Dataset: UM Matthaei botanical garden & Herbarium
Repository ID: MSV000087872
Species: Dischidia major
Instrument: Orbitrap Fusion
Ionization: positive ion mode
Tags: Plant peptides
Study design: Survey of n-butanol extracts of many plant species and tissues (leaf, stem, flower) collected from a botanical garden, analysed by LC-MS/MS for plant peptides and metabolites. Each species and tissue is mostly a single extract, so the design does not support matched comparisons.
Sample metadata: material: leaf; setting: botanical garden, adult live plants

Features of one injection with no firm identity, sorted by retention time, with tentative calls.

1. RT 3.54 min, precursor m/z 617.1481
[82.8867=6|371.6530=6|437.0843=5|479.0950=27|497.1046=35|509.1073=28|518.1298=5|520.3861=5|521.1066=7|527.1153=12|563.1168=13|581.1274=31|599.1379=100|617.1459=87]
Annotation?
Likely Vicenin 2, O=c1cc(-c2ccc(O)cc2)oc2c(C3OC(CO)C(O)C(O)C3O)c(O)c(C3OC(CO)C(O)C(O)C3O)c(O)c12 (C27H30O15, [M+Na]+). Likely class: Flavonoids.
Structure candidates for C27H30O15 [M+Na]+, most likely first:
  Vicenin 2, O=c1cc(-c2ccc(O)cc2)oc2c(C3OC(CO)C(O)C(O)C3O)c(O)c(C3OC(CO)C(O)C(O)C3O)c(O)c12: 0.82
  O=c1c(-c2ccc(O)cc2)coc2c(C3OC(CO)C(O)C(O)C3O)c(O)c(C3OC(CO)C(O)C(O)C3O)c(O)c12: 0.04
  something else: 0.14
Fragment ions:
  617.1459 C27H30NaO15+ (precursor)
  599.1379 C27H28NaO14+ (loss of H2O)
  527.1153 C24H24NaO12+ (loss of C3H6O3)
  497.1046 C23H22NaO11+
  479.0950 C23H20NaO10+
  437.0843 C21H18NaO9+

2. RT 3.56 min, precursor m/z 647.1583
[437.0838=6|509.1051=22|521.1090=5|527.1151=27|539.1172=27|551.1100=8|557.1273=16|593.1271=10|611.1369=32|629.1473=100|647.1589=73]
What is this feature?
Tentatively COc1ccc(-c2cc(=O)c3c(O)c(C4OC(CO)C(O)C(O)C4O)c(O)c(C4OC(CO)C(O)C(O)C4O)c3o2)cc1O or a related isomer (C28H32O16, [M+Na]+).
Structure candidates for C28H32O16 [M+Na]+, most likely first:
  3,8-Di-C-glucopyranosyldiosmetin, COc1ccc(-c2oc3c(C4OC(CO)C(O)C(O)C4O)c(O)cc(O)c3c(=O)c2C2OC(CO)C(O)C(O)C2O)cc1O: 0.19
  COc1cc(-c2cc(=O)c3c(O)c(C4OC(CO)C(O)C(O)C4O)c(O)c(C4OC(CO)C(O)C(O)C4O)c3o2)ccc1O: 0.10
  COc1ccc(-c2cc(=O)c3c(O)c(C4OC(CO)C(O)C(O)C4O)c(O)c(C4OC(CO)C(O)C(O)C4O)c3o2)cc1O: 0.10
  COc1ccc(-c2oc3c(C4OC(CO)C(O)C(O)C4O)c(O)c(C4OC(CO)C(O)C(O)C4O)c(O)c3c(=O)c2O)cc1: 0.04
  something else: 0.57
Fragment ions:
  647.1589 C28H32NaO16+ (precursor)
  629.1473 C28H30NaO15+ (loss of H2O)
  527.1151 C24H24NaO12+
  521.1090 C27H21O11+
  509.1051 C24H22NaO11+
  437.0838 C21H18NaO9+

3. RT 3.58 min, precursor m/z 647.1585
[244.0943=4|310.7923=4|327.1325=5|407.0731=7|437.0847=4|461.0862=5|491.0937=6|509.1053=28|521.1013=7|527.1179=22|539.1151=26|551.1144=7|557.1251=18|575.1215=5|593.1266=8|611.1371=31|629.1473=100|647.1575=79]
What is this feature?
Tentatively COc1ccc(-c2cc(=O)c3c(O)c(C4OC(CO)C(O)C(O)C4O)c(O)c(C4OC(CO)C(O)C(O)C4O)c3o2)cc1O or a related isomer (C28H32O16, [M+Na]+).
Structure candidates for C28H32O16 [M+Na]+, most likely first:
  3,8-Di-C-glucopyranosyldiosmetin, COc1ccc(-c2oc3c(C4OC(CO)C(O)C(O)C4O)c(O)cc(O)c3c(=O)c2C2OC(CO)C(O)C(O)C2O)cc1O: 0.19
  COc1cc(-c2cc(=O)c3c(O)c(C4OC(CO)C(O)C(O)C4O)c(O)c(C4OC(CO)C(O)C(O)C4O)c3o2)ccc1O: 0.10
  COc1ccc(-c2cc(=O)c3c(O)c(C4OC(CO)C(O)C(O)C4O)c(O)c(C4OC(CO)C(O)C(O)C4O)c3o2)cc1O: 0.10
  COc1ccc(-c2oc3c(C4OC(CO)C(O)C(O)C4O)c(O)c(C4OC(CO)C(O)C(O)C4O)c(O)c3c(=O)c2O)cc1: 0.04
  something else: 0.57
Fragment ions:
  647.1575 C28H32NaO16+ (precursor)
  629.1473 C28H30NaO15+ (loss of H2O)
  557.1251 C25H26NaO13+ (loss of C3H6O3)
  539.1151 C25H24NaO12+
  509.1053 C24H22NaO11+
  461.0862 C25H17O9+
  437.0847 C21H18NaO9+
  407.0731 C20H16NaO8+

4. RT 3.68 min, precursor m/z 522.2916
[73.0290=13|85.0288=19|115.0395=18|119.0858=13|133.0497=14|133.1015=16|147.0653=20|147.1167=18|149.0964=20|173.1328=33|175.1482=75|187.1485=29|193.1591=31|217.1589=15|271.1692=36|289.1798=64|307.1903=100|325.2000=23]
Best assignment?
Ion C24H44NO11+, likely [M+NH4]+ of C24H40O11; structure open.
Fragment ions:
  325.2000 C18H29O5+
  271.1692 C18H23O2+
  217.1589 C15H21O+
  193.1591 C13H21O+
  187.1485 C14H19+
  175.1482 C13H19+
  173.1328 C13H17+
  149.0964 C10H13O+
  147.1167 C11H15+
  147.0653 C6H11O4+
  133.1015 C10H13+
  133.0497 C5H9O4+
  119.0858 C9H11+
  115.0395 C5H7O3+
  85.0288 C4H5O2+
  73.0290 C3H5O2+

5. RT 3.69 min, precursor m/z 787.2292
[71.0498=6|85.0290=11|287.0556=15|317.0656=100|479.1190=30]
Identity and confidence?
Tentatively COc1cc(-c2oc3cc(OC4OC(COC5OC(C)C(O)C(O)C5O)C(O)C(O)C4O)cc(O)c3c(=O)c2OC2OC(CO)C(O)C(O)C2O)ccc1O or a related isomer (C34H42O21, [M+H]+). Likely class: Flavonoids.
Structure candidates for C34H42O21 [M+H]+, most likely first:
  COc1cc(-c2oc3cc(OC4OC(CO)C(O)C(O)C4O)cc(O)c3c(=O)c2OC2OC(COC3OC(C)C(O)C(O)C3O)C(O)C(O)C2O)ccc1O: 0.12
  COc1cc(-c2oc3cc(OC4OC(CO)C(O)C(O)C4O)cc(O)c3c(=O)c2OC2OC(CO)C(O)C(O)C2OC2OC(C)C(O)C(O)C2O)ccc1O: 0.06
  COc1cc(-c2oc3cc(OC4OC(COC5OC(C)C(O)C(O)C5O)C(O)C(O)C4O)cc(O)c3c(=O)c2OC2OC(CO)C(O)C(O)C2O)ccc1O: 0.05
  COc1ccc(-c2oc3cc(OC4OC(CO)C(O)C(O)C4O)cc(O)c3c(=O)c2OC2OC(COC3OC(C)C(O)C(O)C3O)C(O)C(O)C2O)cc1O: 0.05
  something else: 0.72
Fragment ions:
  479.1190 C22H23O12+
  317.0656 C16H13O7+
  287.0556 C15H11O6+
  85.0290 C4H5O2+
  71.0498 C4H7O+

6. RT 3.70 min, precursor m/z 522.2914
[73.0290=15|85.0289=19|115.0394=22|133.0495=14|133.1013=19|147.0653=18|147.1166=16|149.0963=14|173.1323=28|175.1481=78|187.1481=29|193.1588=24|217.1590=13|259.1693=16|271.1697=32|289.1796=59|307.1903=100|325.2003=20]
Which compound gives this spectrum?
Ion C24H44NO11+, likely [M+NH4]+ of C24H40O11; structure open.
Fragment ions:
  325.2003 C18H29O5+
  271.1697 C18H23O2+
  259.1693 C17H23O2+
  217.1590 C15H21O+
  193.1588 C13H21O+
  187.1481 C14H19+
  175.1481 C13H19+
  173.1323 C13H17+
  149.0963 C10H13O+
  147.1166 C11H15+
  147.0653 C6H11O4+
  133.1013 C10H13+
  133.0495 C5H9O4+
  115.0394 C5H7O3+
  85.0289 C4H5O2+
  73.0290 C3H5O2+

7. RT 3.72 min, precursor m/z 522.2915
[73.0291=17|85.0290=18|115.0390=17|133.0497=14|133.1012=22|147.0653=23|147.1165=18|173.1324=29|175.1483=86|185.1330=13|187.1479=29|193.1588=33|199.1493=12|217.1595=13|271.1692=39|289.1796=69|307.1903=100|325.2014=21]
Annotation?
Ion C24H44NO11+, likely [M+NH4]+ of C24H40O11; structure open.
Fragment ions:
  325.2014 C18H29O5+
  271.1692 C18H23O2+
  217.1595 C15H21O+
  199.1493 C15H19+
  193.1588 C13H21O+
  187.1479 C14H19+
  185.1330 C14H17+
  175.1483 C13H19+
  173.1324 C13H17+
  147.1165 C11H15+
  147.0653 C6H11O4+
  133.1012 C10H13+
  133.0497 C5H9O4+
  115.0390 C5H7O3+
  85.0290 C4H5O2+
  73.0291 C3H5O2+

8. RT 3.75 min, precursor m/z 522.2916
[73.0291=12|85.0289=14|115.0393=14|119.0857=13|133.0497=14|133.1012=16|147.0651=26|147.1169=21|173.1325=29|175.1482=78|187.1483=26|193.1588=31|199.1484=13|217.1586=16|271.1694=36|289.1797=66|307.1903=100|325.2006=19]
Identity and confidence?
Ion C24H44NO11+, likely [M+NH4]+ of C24H40O11; structure open.
Fragment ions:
  325.2006 C18H29O5+
  271.1694 C18H23O2+
  217.1586 C15H21O+
  199.1484 C15H19+
  193.1588 C13H21O+
  187.1483 C14H19+
  175.1482 C13H19+
  173.1325 C13H17+
  147.1169 C11H15+
  147.0651 C6H11O4+
  133.1012 C10H13+
  133.0497 C5H9O4+
  119.0857 C9H11+
  115.0393 C5H7O3+
  85.0289 C4H5O2+
  73.0291 C3H5O2+

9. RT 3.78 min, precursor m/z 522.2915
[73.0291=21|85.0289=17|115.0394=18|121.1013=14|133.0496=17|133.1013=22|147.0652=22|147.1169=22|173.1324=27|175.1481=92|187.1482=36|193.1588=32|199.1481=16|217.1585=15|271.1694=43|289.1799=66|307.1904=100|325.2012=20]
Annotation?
Ion C24H44NO11+, likely [M+NH4]+ of C24H40O11; structure open.
Fragment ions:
  325.2012 C18H29O5+
  271.1694 C18H23O2+
  217.1585 C15H21O+
  199.1481 C15H19+
  193.1588 C13H21O+
  187.1482 C14H19+
  175.1481 C13H19+
  173.1324 C13H17+
  147.1169 C11H15+
  147.0652 C6H11O4+
  133.1013 C10H13+
  133.0496 C5H9O4+
  121.1013 C9H13+
  115.0394 C5H7O3+
  85.0289 C4H5O2+
  73.0291 C3H5O2+

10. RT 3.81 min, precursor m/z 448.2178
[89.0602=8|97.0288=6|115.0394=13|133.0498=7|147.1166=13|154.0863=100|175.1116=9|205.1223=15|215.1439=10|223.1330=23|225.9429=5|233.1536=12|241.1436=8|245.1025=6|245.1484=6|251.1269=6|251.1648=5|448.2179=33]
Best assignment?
Tentative composition C20H34NO10+. A better scan would help confirm this.
Fragment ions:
  448.2179 C20H34NO10+ (precursor)
  251.1648 C15H23O3+
  251.1269 C14H19O4+
  245.1025 C11H17O6+
  241.1436 C13H21O4+
  233.1536 C15H21O2+
  223.1330 C13H19O3+
  215.1439 C15H19O+
  205.1223 C13H17O2+
  175.1116 C12H15O+
  154.0863 C8H12NO2+
  147.1166 C11H15+
  133.0498 C5H9O4+
  115.0394 C5H7O3+
  97.0288 C5H5O2+
  89.0602 C4H9O2+

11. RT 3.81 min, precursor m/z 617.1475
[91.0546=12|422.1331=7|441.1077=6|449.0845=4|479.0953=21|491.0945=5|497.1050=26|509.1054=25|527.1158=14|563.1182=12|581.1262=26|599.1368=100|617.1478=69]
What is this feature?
Likely Vicenin 2, O=c1cc(-c2ccc(O)cc2)oc2c(C3OC(CO)C(O)C(O)C3O)c(O)c(C3OC(CO)C(O)C(O)C3O)c(O)c12 (C27H30O15, [M+Na]+).
Structure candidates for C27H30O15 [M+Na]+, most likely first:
  Vicenin 2, O=c1cc(-c2ccc(O)cc2)oc2c(C3OC(CO)C(O)C(O)C3O)c(O)c(C3OC(CO)C(O)C(O)C3O)c(O)c12: 0.82
  O=c1c(-c2ccc(O)cc2)coc2c(C3OC(CO)C(O)C(O)C3O)c(O)c(C3OC(CO)C(O)C(O)C3O)c(O)c12: 0.04
  something else: 0.14
Fragment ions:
  617.1478 C27H30NaO15+ (precursor)
  599.1368 C27H28NaO14+ (loss of H2O)
  527.1158 C24H24NaO12+ (loss of C3H6O3)
  509.1054 C24H22NaO11+
  497.1050 C23H22NaO11+
  449.0845 C22H18NaO9+
  91.0546 C7H7+ benzyl/tropylium

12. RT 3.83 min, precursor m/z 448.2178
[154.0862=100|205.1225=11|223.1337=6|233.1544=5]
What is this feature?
Tentative composition C20H34NO10+. A better scan would help confirm this.
Fragment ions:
  233.1544 C15H21O2+
  223.1337 C13H19O3+
  205.1225 C13H17O2+
  154.0862 C8H12NO2+

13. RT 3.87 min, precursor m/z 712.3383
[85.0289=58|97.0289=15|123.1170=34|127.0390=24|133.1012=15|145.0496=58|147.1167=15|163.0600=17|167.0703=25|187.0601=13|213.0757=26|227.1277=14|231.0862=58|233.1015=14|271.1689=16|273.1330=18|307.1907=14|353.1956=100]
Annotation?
Ion C31H54NO17+, likely [M+NH4]+ of C31H50O17; structure open.
Fragment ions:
  353.1956 C19H29O6+
  307.1907 C18H27O4+
  273.1330 C13H21O6+
  271.1689 C18H23O2+
  233.1015 C10H17O6+
  231.0862 C10H15O6+
  227.1277 C12H19O4+
  213.0757 C10H13O5+
  187.0601 C8H11O5+
  167.0703 C9H11O3+
  163.0600 C6H11O5+
  147.1167 C11H15+
  145.0496 C6H9O4+
  133.1012 C10H13+
  123.1170 C9H15+
  97.0289 C5H5O2+
  85.0289 C4H5O2+

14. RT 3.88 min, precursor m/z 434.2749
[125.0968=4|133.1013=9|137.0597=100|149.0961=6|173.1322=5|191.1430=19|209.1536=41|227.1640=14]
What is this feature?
Ion C21H40NO8+, likely [M+NH4]+ of C21H36O8; structure open. A better scan would help confirm this.
Fragment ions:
  227.1640 C13H23O3+
  209.1536 C13H21O2+
  191.1430 C13H19O+
  173.1322 C13H17+
  149.0961 C10H13O+
  137.0597 C8H9O2+
  133.1013 C10H13+
  125.0968 C8H13O+

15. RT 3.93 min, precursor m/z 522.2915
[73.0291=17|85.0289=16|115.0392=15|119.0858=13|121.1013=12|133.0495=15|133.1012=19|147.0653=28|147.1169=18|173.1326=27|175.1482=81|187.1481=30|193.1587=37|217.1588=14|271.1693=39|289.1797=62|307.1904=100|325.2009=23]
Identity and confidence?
Ion C24H44NO11+, likely [M+NH4]+ of C24H40O11; structure open.
Fragment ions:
  325.2009 C18H29O5+
  271.1693 C18H23O2+
  217.1588 C15H21O+
  193.1587 C13H21O+
  187.1481 C14H19+
  175.1482 C13H19+
  173.1326 C13H17+
  147.1169 C11H15+
  147.0653 C6H11O4+
  133.1012 C10H13+
  133.0495 C5H9O4+
  121.1013 C9H13+
  119.0858 C9H11+
  115.0392 C5H7O3+
  85.0289 C4H5O2+
  73.0291 C3H5O2+

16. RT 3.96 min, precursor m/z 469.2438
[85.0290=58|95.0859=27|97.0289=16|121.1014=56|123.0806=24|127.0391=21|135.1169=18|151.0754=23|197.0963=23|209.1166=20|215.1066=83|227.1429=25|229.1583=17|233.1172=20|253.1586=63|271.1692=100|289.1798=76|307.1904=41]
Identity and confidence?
Ion C24H37O9+, likely [M+H]+ of C24H36O9; structure open.
Fragment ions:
  307.1904 C18H27O4+
  289.1798 C18H25O3+
  271.1692 C18H23O2+
  253.1586 C18H21O+
  233.1172 C14H17O3+
  229.1583 C16H21O+
  227.1429 C16H19O+
  215.1066 C14H15O2+
  209.1166 C12H17O3+
  197.0963 C14H13O+
  151.0754 C9H11O2+
  135.1169 C10H15+
  123.0806 C8H11O+
  121.1014 C9H13+
  97.0289 C5H5O2+
  95.0859 C7H11+
  85.0290 C4H5O2+

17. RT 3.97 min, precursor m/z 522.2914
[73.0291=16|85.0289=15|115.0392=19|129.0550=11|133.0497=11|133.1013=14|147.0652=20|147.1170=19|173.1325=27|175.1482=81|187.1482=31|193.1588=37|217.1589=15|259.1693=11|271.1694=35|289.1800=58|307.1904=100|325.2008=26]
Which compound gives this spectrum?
Ion C24H44NO11+, likely [M+NH4]+ of C24H40O11; structure open.
Fragment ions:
  325.2008 C18H29O5+
  271.1694 C18H23O2+
  259.1693 C17H23O2+
  217.1589 C15H21O+
  193.1588 C13H21O+
  187.1482 C14H19+
  175.1482 C13H19+
  173.1325 C13H17+
  147.1170 C11H15+
  147.0652 C6H11O4+
  133.1013 C10H13+
  133.0497 C5H9O4+
  129.0550 C6H9O3+
  115.0392 C5H7O3+
  85.0289 C4H5O2+
  73.0291 C3H5O2+

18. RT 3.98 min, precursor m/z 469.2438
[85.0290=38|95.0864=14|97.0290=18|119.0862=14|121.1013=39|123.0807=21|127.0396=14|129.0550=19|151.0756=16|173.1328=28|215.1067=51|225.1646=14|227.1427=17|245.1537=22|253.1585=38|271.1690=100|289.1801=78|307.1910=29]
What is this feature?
Ion C24H37O9+, likely [M+H]+ of C24H36O9; structure open.
Fragment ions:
  307.1910 C18H27O4+
  289.1801 C18H25O3+
  271.1690 C18H23O2+
  253.1585 C18H21O+
  245.1537 C16H21O2+
  227.1427 C16H19O+
  225.1646 C17H21+
  215.1067 C14H15O2+
  173.1328 C13H17+
  151.0756 C9H11O2+
  129.0550 C6H9O3+
  123.0807 C8H11O+
  121.1013 C9H13+
  119.0862 C9H11+
  97.0290 C5H5O2+
  95.0864 C7H11+
  85.0290 C4H5O2+

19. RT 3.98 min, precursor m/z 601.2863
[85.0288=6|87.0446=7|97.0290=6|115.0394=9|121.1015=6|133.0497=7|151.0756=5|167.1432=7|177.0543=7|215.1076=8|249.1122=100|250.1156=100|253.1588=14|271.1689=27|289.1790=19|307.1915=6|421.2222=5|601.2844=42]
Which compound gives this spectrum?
The ion is C29H45O13+. A better scan would help confirm this.
Fragment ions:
  601.2844 C29H45O13+ (precursor)
  421.2222 C23H33O7+
  307.1915 C18H27O4+
  289.1790 C18H25O3+
  271.1689 C18H23O2+
  253.1588 C18H21O+
  249.1122 C14H17O4+
  215.1076 C14H15O2+
  177.0543 C10H9O3+
  167.1432 C11H19O+
  151.0756 C9H11O2+
  133.0497 C5H9O4+
  121.1015 C9H13+
  115.0394 C5H7O3+
  97.0290 C5H5O2+
  87.0446 C4H7O2+
  85.0288 C4H5O2+

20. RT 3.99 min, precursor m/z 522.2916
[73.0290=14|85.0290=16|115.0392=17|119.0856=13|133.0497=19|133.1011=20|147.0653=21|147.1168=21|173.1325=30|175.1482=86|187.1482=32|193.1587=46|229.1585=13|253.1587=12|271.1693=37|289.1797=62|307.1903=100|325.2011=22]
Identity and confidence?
Ion C24H44NO11+, likely [M+NH4]+ of C24H40O11; structure open.
Fragment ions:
  325.2011 C18H29O5+
  271.1693 C18H23O2+
  253.1587 C18H21O+
  229.1585 C16H21O+
  193.1587 C13H21O+
  187.1482 C14H19+
  175.1482 C13H19+
  173.1325 C13H17+
  147.1168 C11H15+
  147.0653 C6H11O4+
  133.1011 C10H13+
  133.0497 C5H9O4+
  119.0856 C9H11+
  115.0392 C5H7O3+
  85.0290 C4H5O2+
  73.0290 C3H5O2+

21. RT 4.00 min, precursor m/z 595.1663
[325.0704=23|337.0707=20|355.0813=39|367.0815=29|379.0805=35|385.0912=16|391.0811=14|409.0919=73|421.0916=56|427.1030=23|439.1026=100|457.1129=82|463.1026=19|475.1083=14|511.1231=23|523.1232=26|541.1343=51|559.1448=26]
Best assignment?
The ion is C27H31O15+.
Fragment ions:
  559.1448 C27H27O13+ (loss of 2 H2O)
  541.1343 C27H25O12+ (loss of 3 H2O)
  523.1232 C27H23O11+ (loss of H8O4)
  511.1231 C26H23O11+ (loss of CH8O4)
  475.1083 C19H23O14+
  463.1026 C25H19O9+
  457.1129 C23H21O10+
  427.1030 C22H19O9+
  385.0912 C20H17O8+
  367.0815 C20H15O7+
  355.0813 C19H15O7+
  337.0707 C19H13O6+
  325.0704 C18H13O6+

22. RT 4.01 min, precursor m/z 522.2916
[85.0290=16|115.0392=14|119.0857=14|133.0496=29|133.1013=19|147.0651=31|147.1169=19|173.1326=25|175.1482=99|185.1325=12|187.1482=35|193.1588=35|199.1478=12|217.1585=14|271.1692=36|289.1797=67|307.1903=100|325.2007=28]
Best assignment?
Ion C24H44NO11+, likely [M+NH4]+ of C24H40O11; structure open.
Fragment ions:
  325.2007 C18H29O5+
  271.1692 C18H23O2+
  217.1585 C15H21O+
  199.1478 C15H19+
  193.1588 C13H21O+
  187.1482 C14H19+
  185.1325 C14H17+
  175.1482 C13H19+
  173.1326 C13H17+
  147.1169 C11H15+
  147.0651 C6H11O4+
  133.1013 C10H13+
  133.0496 C5H9O4+
  119.0857 C9H11+
  115.0392 C5H7O3+
  85.0290 C4H5O2+

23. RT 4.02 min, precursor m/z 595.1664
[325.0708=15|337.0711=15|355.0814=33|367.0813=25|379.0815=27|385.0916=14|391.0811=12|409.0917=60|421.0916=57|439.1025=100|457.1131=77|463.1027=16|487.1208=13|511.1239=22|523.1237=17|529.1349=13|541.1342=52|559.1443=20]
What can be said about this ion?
The ion is C27H31O15+.
Fragment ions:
  559.1443 C27H27O13+ (loss of 2 H2O)
  541.1342 C27H25O12+ (loss of 3 H2O)
  529.1349 C26H25O12+ (loss of CH6O3)
  523.1237 C27H23O11+ (loss of H8O4)
  511.1239 C26H23O11+ (loss of CH8O4)
  463.1027 C25H19O9+
  457.1131 C23H21O10+
  385.0916 C20H17O8+
  367.0813 C20H15O7+
  355.0814 C19H15O7+
  337.0711 C19H13O6+
  325.0708 C18H13O6+

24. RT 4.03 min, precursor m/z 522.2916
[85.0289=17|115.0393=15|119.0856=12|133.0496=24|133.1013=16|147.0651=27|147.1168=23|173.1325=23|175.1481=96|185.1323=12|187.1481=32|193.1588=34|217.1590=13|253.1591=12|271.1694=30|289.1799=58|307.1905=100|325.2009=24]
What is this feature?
Ion C24H44NO11+, likely [M+NH4]+ of C24H40O11; structure open.
Fragment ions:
  325.2009 C18H29O5+
  271.1694 C18H23O2+
  253.1591 C18H21O+
  217.1590 C15H21O+
  193.1588 C13H21O+
  187.1481 C14H19+
  185.1323 C14H17+
  175.1481 C13H19+
  173.1325 C13H17+
  147.1168 C11H15+
  147.0651 C6H11O4+
  133.1013 C10H13+
  133.0496 C5H9O4+
  119.0856 C9H11+
  115.0393 C5H7O3+
  85.0289 C4H5O2+

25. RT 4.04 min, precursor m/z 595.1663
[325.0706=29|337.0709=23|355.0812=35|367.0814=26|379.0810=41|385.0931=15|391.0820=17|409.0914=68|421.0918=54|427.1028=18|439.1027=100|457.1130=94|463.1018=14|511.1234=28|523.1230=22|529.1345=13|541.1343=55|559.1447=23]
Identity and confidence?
The ion is C27H31O15+.
Fragment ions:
  559.1447 C27H27O13+ (loss of 2 H2O)
  541.1343 C27H25O12+ (loss of 3 H2O)
  529.1345 C26H25O12+ (loss of CH6O3)
  523.1230 C27H23O11+ (loss of H8O4)
  511.1234 C26H23O11+ (loss of CH8O4)
  463.1018 C25H19O9+
  457.1130 C23H21O10+
  427.1028 C22H19O9+
  385.0931 C20H17O8+
  367.0814 C20H15O7+
  355.0812 C19H15O7+
  337.0709 C19H13O6+
  325.0706 C18H13O6+
